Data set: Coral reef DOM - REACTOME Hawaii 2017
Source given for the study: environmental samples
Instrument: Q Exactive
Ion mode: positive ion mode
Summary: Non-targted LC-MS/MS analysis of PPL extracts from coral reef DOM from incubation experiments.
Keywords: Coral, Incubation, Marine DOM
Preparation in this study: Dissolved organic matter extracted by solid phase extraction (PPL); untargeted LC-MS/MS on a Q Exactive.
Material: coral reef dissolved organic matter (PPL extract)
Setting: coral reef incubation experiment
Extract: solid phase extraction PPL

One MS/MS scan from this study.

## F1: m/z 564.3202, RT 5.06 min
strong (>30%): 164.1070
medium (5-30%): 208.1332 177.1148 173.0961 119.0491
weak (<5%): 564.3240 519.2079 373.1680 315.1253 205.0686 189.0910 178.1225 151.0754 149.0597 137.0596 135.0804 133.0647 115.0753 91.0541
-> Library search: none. No confident formula. Small ions: 164.1070 C10H14NO+.
